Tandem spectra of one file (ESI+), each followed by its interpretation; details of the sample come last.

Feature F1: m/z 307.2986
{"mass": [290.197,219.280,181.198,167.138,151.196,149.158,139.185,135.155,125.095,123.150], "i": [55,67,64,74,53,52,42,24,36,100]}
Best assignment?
The ion is C21H39O+. A better scan would help confirm this. Much of the strong signal is not assigned to this ion. It comes off at 1881 s.

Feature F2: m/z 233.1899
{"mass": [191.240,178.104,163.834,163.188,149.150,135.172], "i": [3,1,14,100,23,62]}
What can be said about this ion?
The ion is C16H25O+. A better scan would help confirm this. Much of the strong signal is not assigned to this ion. It comes off at 1959 s.

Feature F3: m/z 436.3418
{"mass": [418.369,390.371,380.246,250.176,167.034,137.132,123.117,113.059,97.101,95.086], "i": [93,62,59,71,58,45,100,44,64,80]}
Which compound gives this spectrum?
Tentative composition C26H46NO4+. It comes off at 1965 s.

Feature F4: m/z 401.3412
{"mass": [401.340,383.331,365.320,271.205,177.127,159.117,149.096,109.101,97.065,95.086], "i": [56,100,24,11,64,11,10,12,49,16], "annotation": ["precursor","C27H43O+ (H2O lost)","C27H41+ (2 H2O lost)","C19H27O+ (C8H18O lost)","C12H17O+","C12H15+","C10H13O+","C8H13+","C6H9O+","C7H11+"]}
Best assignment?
[M+H]+ of C27H44O2; best candidate, uncertain: 7-alpha-hydroxy-4-cholesten-3-one, CC(C)CCCC(C)C1CCC2C3C(O)CC4=CC(=O)CCC4(C)C3CCC12C. Class: Steroids and steroid derivatives. It comes off at 1937 s.
Possible structures for C27H44O2 [M+H]+ (probability): 0.52 7-alpha-hydroxy-4-cholesten-3-one, CC(C)CCCC(C)C1CCC2C3C(O)CC4=CC(=O)CCC4(C)C3CCC12C; 0.07 CC(C)CCCC(C)C1CC(O)C2C3CC=C4CC(=O)CCC4(C)C3CCC12C; 0.05 CC(C)CCCC(C)C1CCC2C3CCC4=CC(=O)CCC4(C)C3C(O)CC12C; 0.05 CC(C)CCCC(C)C1CCC2C3CC(O)C4=CC(=O)CCC4(C)C3CCC12C; 0.04 alfacalcidol, C=C1C(=CC=C2CCCC3(C)C2CCC3C(C)CCCC(C)C)CC(O)CC1O; 0.27 something else

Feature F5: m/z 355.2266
{"mass": [355.227,336.327,299.201,298.311,285.009,229.122,173.060,109.101,104.079,103.075], "i": [100,1,1,1,2,1,1,1,1,4], "annotation": ["precursor","","C20H27O2+ (C3H4O lost)","","","C15H17O2+ (C8H14O lost)","C11H9O2+ (C12H22O lost)","C8H13+","","C5H11O2+"]}
Which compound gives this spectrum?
Tentative composition C23H31O3+. It comes off at 1899 s.

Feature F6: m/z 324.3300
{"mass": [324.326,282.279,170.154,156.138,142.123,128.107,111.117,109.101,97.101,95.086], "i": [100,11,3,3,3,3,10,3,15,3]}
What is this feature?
Low-mass fragments fit 111.117 C8H15+, 109.101 C8H13+, 97.101 C7H13+, 95.086 C7H11+. It comes off at 1954 s.

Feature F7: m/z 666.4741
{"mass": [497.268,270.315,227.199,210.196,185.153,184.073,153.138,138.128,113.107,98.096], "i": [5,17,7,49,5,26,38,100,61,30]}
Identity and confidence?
Low-mass fragments fit 153.138 C9H17N2+, 138.128 C9H16N+, 113.107 C6H13N2+, 98.096 C6H12N+. It comes off at 1877 s.

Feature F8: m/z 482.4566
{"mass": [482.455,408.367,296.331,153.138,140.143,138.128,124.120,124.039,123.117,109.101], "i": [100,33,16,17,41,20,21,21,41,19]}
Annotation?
Low-mass fragments fit 153.138 C9H17N2+, 140.143 C9H18N+, 138.128 C9H16N+, 123.117 C9H15+, 109.101 C8H13+. It comes off at 1966 s.

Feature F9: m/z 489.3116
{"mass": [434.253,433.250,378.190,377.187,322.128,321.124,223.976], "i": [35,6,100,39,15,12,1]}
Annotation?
The ion is C29H46O4P+. A better scan would help confirm this. Much of the strong signal is not assigned to this ion. It comes off at 1972 s.

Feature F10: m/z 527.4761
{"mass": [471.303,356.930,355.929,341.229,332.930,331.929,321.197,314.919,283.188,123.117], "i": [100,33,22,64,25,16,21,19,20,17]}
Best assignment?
Low-mass fragments fit 123.117 C9H15+. It comes off at 1874 s.

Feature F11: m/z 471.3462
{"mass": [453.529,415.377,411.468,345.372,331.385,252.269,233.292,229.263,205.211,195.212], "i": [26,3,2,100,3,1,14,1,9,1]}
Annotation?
The ion is C30H47O4+. A better scan would help confirm this. Much of the strong signal is not assigned to this ion. It comes off at 1944 s.

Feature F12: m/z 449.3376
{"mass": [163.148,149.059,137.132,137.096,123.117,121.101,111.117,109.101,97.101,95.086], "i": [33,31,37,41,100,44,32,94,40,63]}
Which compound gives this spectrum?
Low-mass fragments fit 163.148 C12H19+, 137.132 C10H17+, 123.117 C9H15+, 121.101 C9H13+, 111.117 C8H15+, 109.101 C8H13+, 97.101 C7H13+, 95.086 C7H11+. Candidate ion formulas, none certain: C26H45N2O4+ (93% of fragment height). It comes off at 1960 s.

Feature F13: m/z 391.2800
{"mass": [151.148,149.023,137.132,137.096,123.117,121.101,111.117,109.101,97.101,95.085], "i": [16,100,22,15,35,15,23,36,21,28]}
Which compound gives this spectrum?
Low-mass fragments fit 151.148 C11H19+, 137.132 C10H17+, 123.117 C9H15+, 121.101 C9H13+, 111.117 C8H15+, 109.101 C8H13+, 97.101 C7H13+, 95.085 C7H11+. It comes off at 1907 s.

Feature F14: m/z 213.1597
{"mass": [197.066,180.105,170.113,169.010,167.196,125.109,116.140,113.135,112.126,107.111], "i": [4,4,7,16,9,20,4,100,96,6], "annotation": ["","","","","","C7H13N2+ (C4H8O2 lost)","","","",""]}
Annotation?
Ion C11H21N2O2+, likely [M+H]+ of C11H20N2O2; structure open. A better scan would help confirm this. It comes off at 1955 s.

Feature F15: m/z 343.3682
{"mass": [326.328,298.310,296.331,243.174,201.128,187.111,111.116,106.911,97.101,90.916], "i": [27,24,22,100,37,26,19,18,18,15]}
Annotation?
Precursor loses C2H7N to 298.310. Low-mass fragments fit 111.116 C8H15+, 97.101 C7H13+. It comes off at 1932 s.

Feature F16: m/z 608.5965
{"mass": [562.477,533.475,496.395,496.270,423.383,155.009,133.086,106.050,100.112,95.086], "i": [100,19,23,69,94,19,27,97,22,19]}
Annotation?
Tentative composition C39H78NO3+. A better scan would help confirm this. It comes off at 1917 s.

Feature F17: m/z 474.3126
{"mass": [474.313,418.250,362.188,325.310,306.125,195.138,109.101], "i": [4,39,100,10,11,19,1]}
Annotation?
Precursor loses C4H8 to 418.250. Candidate ion formulas, none certain: C28H45NO3P+ (100% of fragment height). It comes off at 1890 s.

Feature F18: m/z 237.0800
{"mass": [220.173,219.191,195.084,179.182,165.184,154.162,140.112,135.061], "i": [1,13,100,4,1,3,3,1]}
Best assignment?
The ion is C10H13N4OS+. A better scan would help confirm this. It comes off at 1934 s.

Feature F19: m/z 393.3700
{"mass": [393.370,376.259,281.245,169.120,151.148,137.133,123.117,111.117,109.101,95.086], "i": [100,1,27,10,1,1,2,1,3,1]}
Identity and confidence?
Low-mass fragments fit 123.117 C9H15+, 109.101 C8H13+, 95.086 C7H11+. It comes off at 1895 s.

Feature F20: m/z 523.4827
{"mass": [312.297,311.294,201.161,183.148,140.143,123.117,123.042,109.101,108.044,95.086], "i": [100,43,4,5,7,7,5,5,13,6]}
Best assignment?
Low-mass fragments fit 140.143 C9H18N+, 123.117 C9H15+, 109.101 C8H13+, 95.086 C7H11+. It comes off at 1947 s.

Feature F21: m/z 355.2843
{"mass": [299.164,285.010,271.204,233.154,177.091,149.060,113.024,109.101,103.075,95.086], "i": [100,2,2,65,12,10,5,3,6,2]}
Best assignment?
Tentative composition C21H39O4+. A better scan would help confirm this. It comes off at 1962 s.

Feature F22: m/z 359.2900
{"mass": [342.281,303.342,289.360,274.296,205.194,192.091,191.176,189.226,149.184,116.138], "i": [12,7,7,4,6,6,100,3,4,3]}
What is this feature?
Candidate ion formulas, none certain: C19H39N2O4+ (29% of fragment height). It comes off at 1876 s.

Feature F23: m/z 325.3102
{"mass": [307.298,289.288,149.132,135.117,123.117,121.101,111.117,109.101,97.101,95.086], "i": [70,35,35,31,53,32,59,76,100,82], "annotation": ["C21H39O+ (H2O lost)","C21H37+ (2 H2O lost)","C11H17+ (C10H24O2 lost)","C10H15+ (C11H26O2 lost)","C9H15+","C9H13+","C8H15+","C8H13+","C7H13+","C7H11+"]}
Annotation?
Ion C21H41O2+, likely [M+H]+ of C21H40O2; structure open. Class: Fatty Acyls. It comes off at 1920 s.

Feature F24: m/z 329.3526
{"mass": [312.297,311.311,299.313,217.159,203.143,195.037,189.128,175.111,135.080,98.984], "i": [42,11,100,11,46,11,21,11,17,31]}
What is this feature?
No annotation. It comes off at 1910 s.

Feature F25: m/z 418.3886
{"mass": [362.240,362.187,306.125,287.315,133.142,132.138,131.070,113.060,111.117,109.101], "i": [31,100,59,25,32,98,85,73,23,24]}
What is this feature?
Low-mass fragments fit 132.138 C7H18NO+, 111.117 C8H15+, 109.101 C8H13+. It comes off at 1904 s.

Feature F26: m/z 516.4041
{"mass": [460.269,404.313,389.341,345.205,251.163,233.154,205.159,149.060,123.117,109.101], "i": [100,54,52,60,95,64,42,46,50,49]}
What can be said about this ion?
Low-mass fragments fit 123.117 C9H15+, 109.101 C8H13+. It comes off at 1952 s.

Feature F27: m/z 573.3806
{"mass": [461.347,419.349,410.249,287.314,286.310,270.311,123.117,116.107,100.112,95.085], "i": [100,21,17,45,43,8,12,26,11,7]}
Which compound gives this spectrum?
Low-mass fragments fit 123.117 C9H15+, 100.112 C6H14N+, 95.085 C7H11+. It comes off at 1872 s.

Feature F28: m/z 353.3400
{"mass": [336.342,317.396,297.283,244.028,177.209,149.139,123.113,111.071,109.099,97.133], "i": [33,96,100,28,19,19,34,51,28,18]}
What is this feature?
Low-mass fragments fit 149.139 C5H17N4O+. It comes off at 1964 s.

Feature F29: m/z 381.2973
{"mass": [381.297,363.323,352.357,349.357,338.377,137.132,123.117,111.117,109.101,97.101], "i": [100,1,1,1,3,1,3,1,2,2], "annotation": ["precursor","","","","","C10H17+","C9H15+","C8H15+","C8H13+","C7H13+"]}
Annotation?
Tentative composition C21H42NaO4+. It comes off at 1925 s.

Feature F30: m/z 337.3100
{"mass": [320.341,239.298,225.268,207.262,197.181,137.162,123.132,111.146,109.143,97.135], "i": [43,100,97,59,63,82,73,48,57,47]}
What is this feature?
The ion is C22H41O2+. A better scan would help confirm this. Much of the strong signal is not assigned to this ion. It comes off at 1902 s.

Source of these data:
Organism: Homo sapiens
MS platform: LTQ Orbitrap Velos
Study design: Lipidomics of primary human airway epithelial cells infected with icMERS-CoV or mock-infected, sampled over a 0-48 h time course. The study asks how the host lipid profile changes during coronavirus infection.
This injection: material: primary human airway epithelial cells; treatment: icMERS-CoV infection; time: 36 h; method: lipidomics LC-MS/MS positive mode, HSS T3 column, LTQ Orbitrap Velos
Dataset: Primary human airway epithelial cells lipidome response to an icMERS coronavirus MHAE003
